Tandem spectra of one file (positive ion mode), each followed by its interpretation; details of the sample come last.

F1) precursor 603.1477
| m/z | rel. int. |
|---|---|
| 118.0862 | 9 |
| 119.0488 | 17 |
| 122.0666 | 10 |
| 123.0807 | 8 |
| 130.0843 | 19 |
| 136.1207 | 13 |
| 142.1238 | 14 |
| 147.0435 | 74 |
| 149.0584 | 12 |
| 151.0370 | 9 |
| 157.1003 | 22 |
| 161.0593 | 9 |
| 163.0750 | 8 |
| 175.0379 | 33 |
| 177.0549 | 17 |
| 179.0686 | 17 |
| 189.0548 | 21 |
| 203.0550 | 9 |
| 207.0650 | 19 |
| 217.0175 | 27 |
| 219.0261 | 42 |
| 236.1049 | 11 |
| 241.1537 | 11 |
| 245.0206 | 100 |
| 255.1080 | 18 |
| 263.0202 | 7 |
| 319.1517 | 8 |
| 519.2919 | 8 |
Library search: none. No confident formula. Small ions: 157.1003 C12H13+, 123.0807 C8H11O+, 118.0862 C5H12NO2+. RT 6.4 min.

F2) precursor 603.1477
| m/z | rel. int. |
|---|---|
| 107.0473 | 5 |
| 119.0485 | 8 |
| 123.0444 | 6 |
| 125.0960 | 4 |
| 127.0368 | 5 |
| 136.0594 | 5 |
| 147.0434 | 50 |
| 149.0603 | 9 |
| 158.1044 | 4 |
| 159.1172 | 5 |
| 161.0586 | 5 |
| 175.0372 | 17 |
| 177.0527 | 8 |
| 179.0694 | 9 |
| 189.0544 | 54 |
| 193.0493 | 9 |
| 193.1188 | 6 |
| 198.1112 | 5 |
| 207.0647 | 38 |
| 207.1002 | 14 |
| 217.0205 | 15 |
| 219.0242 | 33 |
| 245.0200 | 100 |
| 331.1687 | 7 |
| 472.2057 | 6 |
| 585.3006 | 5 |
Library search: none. No confident formula. Small ions: 159.1172 C12H15+, 123.0444 C7H7O2+. RT 6.4 min.

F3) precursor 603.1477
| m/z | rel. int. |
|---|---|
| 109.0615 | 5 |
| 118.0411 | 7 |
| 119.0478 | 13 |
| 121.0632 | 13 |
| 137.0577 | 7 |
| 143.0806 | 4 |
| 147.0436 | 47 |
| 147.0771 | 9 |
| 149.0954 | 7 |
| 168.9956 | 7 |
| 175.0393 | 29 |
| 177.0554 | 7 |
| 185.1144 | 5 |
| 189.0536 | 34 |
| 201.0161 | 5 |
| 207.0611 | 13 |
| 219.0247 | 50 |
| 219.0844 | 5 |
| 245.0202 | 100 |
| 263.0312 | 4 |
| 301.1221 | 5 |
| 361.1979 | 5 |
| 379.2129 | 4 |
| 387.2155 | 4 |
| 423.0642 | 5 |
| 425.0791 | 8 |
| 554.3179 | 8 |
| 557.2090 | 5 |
Tentative composition C27H32KO13+. This ion alone may not settle the call. RT 6.5 min.

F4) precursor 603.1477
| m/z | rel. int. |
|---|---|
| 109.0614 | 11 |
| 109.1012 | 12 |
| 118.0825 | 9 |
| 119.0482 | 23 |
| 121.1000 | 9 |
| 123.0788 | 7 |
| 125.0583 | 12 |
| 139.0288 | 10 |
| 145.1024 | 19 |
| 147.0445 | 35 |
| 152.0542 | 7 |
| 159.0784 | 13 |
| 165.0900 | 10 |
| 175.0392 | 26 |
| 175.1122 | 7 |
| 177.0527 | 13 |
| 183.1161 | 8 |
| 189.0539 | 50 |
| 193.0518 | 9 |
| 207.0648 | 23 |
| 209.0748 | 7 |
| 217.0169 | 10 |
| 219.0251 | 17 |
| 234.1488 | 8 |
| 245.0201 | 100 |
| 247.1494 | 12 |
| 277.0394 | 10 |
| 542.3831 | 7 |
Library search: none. No confident formula. Small ions: 109.1012 C8H13+. RT 6.5 min.

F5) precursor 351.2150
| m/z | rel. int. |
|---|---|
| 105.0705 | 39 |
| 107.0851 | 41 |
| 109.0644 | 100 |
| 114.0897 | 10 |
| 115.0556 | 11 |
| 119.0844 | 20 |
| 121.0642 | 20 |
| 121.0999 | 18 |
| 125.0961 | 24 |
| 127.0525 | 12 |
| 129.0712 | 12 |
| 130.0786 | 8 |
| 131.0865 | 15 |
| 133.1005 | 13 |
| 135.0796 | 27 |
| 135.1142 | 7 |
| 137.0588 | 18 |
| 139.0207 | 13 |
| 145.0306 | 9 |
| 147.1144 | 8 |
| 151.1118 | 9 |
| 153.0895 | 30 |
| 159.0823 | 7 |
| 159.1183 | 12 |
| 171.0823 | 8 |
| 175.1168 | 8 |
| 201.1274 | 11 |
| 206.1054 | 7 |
Tentative composition C20H31O5+. RT 6.5 min.

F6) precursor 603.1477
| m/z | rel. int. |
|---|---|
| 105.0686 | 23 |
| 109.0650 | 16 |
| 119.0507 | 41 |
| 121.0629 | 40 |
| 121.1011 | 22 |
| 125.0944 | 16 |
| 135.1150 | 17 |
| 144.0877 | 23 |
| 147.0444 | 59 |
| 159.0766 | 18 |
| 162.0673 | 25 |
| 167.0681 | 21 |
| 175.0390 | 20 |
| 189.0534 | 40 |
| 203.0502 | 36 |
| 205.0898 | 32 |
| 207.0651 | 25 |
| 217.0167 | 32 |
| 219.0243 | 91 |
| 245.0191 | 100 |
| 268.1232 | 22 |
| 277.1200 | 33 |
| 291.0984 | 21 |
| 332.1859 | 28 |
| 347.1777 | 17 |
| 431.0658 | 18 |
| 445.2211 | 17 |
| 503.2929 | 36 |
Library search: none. No confident formula. Small ions: 109.0650 C7H9O+, 105.0686 C8H9+. RT 6.6 min.

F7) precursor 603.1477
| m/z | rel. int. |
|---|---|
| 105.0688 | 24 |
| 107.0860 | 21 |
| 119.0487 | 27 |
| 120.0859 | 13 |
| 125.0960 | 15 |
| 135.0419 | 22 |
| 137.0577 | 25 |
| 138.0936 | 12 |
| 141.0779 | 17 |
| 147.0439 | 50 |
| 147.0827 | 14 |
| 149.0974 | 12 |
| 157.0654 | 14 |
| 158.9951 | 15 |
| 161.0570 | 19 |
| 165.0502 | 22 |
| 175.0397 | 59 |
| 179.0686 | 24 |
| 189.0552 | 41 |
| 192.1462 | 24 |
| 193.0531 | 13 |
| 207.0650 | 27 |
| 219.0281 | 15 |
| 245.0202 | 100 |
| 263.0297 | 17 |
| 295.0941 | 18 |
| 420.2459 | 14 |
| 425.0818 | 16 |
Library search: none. No confident formula. Small ions: 125.0960 C8H13O+, 107.0860 C8H11+, 105.0688 C8H9+. RT 6.6 min.

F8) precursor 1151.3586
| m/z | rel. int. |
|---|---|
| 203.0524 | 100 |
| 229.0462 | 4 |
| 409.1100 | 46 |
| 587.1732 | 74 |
Tentative composition C54H64NaO26+. RT 6.6 min.

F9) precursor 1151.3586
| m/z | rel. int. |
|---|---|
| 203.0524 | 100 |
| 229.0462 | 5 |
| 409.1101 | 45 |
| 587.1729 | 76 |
Tentative composition C54H64NaO26+. RT 6.6 min.

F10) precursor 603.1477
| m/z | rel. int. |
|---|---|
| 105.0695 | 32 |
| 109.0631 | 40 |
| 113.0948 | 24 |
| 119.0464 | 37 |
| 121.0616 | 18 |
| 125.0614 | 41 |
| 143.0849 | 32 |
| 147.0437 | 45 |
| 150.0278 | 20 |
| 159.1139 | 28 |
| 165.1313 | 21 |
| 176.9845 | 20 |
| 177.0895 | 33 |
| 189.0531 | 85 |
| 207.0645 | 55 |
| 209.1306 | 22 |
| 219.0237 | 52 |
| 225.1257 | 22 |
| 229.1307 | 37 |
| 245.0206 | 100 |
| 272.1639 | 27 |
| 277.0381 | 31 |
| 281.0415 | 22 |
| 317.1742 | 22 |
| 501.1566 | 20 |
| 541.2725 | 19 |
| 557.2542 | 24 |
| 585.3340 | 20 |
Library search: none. No confident formula. Small ions: 143.0849 C11H11+, 105.0695 C8H9+. RT 6.6 min.

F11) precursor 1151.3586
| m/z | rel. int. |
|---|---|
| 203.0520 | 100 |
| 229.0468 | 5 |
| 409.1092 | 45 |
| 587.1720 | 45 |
Tentative composition C54H64NaO26+. RT 6.7 min.
Structure candidates for C27H32O13 [2M+Na]+, most likely first: COC(=O)C1=COC(OC2OC(CO)C(O)C(O)C2O)C2C(CO)=CC(OC(=O)C=Cc3ccc(OC)cc3)C12: 0.23; something else: 0.77

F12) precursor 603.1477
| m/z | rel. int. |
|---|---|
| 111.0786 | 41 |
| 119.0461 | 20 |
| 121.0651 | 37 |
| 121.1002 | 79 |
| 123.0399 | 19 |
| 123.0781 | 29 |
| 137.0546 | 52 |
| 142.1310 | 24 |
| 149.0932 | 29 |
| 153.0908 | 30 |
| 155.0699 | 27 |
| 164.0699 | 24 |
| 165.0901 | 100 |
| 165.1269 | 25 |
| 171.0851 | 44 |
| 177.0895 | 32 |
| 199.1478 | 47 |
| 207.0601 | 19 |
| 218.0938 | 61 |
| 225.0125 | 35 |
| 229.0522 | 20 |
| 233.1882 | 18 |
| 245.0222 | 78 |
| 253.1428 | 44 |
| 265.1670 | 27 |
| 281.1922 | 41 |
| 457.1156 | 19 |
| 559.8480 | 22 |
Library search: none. No confident formula. Small ions: 155.0699 C8H11O3+, 121.0651 C8H9O+. RT 6.7 min.

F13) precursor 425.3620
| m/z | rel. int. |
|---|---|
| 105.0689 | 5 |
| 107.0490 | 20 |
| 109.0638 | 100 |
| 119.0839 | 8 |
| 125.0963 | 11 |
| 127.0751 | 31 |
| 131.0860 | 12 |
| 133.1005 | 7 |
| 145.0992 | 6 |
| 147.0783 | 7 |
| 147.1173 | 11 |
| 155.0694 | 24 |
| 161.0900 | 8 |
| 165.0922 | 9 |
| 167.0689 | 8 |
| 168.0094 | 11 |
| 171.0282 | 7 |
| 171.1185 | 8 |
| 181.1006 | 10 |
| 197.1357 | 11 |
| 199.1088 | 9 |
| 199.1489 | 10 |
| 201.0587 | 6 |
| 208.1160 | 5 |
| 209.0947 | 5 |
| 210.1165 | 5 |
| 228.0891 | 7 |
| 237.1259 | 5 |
[M+H]+ of C26H48O4; best candidate, uncertain: DINCH, CC(C)CCCCCCOC(=O)C1CCCCC1C(=O)OCCCCCCC(C)C. Class: Fatty Acyls. RT 6.7 min.
Structure candidates for C26H48O4 [M+H]+, most likely first: DINCH, CC(C)CCCCCCOC(=O)C1CCCCC1C(=O)OCCCCCCC(C)C: 0.57; dinonyl cyclohexane-1,2-dicarboxylate, CCCCCCCCCOC(=O)C1CCCCC1C(=O)OCCCCCCCCC: 0.04; something else: 0.39

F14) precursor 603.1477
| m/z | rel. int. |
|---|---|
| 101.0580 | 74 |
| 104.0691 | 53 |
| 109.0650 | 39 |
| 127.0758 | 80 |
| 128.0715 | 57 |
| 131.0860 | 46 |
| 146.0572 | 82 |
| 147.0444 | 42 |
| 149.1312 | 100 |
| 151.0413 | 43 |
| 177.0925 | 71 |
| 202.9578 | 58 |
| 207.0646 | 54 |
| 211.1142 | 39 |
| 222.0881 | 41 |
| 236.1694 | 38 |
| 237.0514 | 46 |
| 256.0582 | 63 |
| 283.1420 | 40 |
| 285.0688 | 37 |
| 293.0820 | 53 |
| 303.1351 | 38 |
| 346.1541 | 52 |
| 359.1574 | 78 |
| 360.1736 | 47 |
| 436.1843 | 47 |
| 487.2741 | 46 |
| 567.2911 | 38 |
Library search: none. No confident formula. Small ions: 149.1312 C11H17+, 131.0860 C10H11+, 127.0758 C7H11O2+. RT 6.7 min.

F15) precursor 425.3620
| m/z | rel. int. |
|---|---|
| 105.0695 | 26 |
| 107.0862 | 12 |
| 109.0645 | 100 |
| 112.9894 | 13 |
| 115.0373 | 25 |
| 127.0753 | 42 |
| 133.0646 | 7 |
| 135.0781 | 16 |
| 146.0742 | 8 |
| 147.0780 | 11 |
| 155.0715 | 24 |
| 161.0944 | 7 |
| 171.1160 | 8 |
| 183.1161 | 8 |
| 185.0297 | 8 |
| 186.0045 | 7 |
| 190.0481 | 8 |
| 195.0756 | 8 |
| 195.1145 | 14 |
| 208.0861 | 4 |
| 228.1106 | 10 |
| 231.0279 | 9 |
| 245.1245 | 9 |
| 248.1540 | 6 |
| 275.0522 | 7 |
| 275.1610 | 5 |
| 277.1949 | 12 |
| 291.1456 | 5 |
Fragment formulas: 127.0753 C7H11O2+, 109.0645 C7H9O+, 105.0695 C8H9+. [M+H]+ of C26H48O4; best candidate, uncertain: DINCH, CC(C)CCCCCCOC(=O)C1CCCCC1C(=O)OCCCCCCC(C)C. RT 6.7 min.
Structure candidates for C26H48O4 [M+H]+, most likely first: DINCH, CC(C)CCCCCCOC(=O)C1CCCCC1C(=O)OCCCCCCC(C)C: 0.57; dinonyl cyclohexane-1,2-dicarboxylate, CCCCCCCCCOC(=O)C1CCCCC1C(=O)OCCCCCCCCC: 0.10; something else: 0.33

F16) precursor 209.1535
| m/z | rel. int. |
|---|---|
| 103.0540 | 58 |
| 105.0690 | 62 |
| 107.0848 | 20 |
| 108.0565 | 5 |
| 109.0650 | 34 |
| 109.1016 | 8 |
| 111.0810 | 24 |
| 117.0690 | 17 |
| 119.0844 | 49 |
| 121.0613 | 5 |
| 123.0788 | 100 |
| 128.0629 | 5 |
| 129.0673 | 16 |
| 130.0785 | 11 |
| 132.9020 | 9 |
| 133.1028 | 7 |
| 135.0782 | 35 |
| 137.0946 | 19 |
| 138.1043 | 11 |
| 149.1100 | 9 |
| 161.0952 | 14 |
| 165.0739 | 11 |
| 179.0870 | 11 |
Peaks explained: 105.0690 C8H9+, 103.0540 C8H7+. Composition C13H21O2+; not identified further. RT 6.7 min.

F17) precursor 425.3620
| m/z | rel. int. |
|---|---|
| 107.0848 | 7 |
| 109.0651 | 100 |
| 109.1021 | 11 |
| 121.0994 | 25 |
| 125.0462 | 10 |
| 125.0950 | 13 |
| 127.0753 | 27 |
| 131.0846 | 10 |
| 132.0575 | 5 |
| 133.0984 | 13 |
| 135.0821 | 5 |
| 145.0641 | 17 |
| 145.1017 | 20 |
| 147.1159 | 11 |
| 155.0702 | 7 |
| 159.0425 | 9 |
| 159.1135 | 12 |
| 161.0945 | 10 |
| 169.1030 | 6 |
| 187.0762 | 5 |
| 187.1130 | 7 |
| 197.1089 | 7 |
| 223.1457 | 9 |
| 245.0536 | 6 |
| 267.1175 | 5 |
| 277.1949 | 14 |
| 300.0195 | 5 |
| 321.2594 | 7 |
Peaks explained: 145.0641 C10H9O+, 127.0753 C7H11O2+, 109.0651 C7H9O+. C26H49O4+; most likely C26H48O4 as [M+H]+. No structure assigned. RT 6.7 min.
Structure candidates for C26H48O4 [M+H]+, most likely first: DINCH, CC(C)CCCCCCOC(=O)C1CCCCC1C(=O)OCCCCCCC(C)C: 0.25; dinonyl cyclohexane-1,2-dicarboxylate, CCCCCCCCCOC(=O)C1CCCCC1C(=O)OCCCCCCCCC: 0.08; something else: 0.67

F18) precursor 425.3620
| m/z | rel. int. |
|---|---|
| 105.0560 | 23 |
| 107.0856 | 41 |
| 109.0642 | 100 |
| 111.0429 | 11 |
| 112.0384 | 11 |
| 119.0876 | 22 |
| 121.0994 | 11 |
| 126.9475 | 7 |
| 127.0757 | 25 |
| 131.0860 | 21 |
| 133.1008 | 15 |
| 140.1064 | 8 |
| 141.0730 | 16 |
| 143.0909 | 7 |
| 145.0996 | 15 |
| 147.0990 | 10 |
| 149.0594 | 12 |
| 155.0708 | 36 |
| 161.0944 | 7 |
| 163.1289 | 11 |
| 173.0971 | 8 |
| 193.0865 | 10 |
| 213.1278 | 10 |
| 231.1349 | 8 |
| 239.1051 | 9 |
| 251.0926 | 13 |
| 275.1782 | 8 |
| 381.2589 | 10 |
Tentative composition C26H49O4+. RT 6.8 min.
Structure candidates for C26H48O4 [M+H]+, most likely first: DINCH, CC(C)CCCCCCOC(=O)C1CCCCC1C(=O)OCCCCCCC(C)C: 0.25; dinonyl cyclohexane-1,2-dicarboxylate, CCCCCCCCCOC(=O)C1CCCCC1C(=O)OCCCCCCCCC: 0.12; something else: 0.63

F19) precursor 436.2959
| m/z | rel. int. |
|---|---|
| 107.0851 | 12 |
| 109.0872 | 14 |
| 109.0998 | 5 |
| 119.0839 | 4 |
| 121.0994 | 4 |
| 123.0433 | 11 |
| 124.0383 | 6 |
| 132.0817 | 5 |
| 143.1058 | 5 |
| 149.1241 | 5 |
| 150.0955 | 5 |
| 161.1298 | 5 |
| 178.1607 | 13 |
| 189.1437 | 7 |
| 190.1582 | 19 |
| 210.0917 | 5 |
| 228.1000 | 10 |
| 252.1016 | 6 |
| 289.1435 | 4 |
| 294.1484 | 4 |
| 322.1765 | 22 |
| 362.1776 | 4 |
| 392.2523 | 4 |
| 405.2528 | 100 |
Peaks explained: 405.2528 C26H33N2O2+, 190.1582 C13H20N+. Tentative composition C27H38N3O2+. RT 6.8 min.
Structure candidates for C27H37N3O2 [M+H]+, most likely first: CNCCN1CCC(c2ccc3[nH]c(-c4ccc(OC)c(OC)c4)c(C(C)C)c3c2)CC1: 0.14; something else: 0.86

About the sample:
Organism: Oldenlandia diffusa
Instrument: 6545 Q-TOF LC/MS
Preparation in this study: 50% ethanol extract; LC-Q-TOF (Agilent 6545), positive ion mode, data-dependent acquisition.
Extract: 50% ethanol
Material: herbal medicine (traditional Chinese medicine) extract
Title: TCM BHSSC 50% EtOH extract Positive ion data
Tags: TCM, 50% EtOH extract
Repository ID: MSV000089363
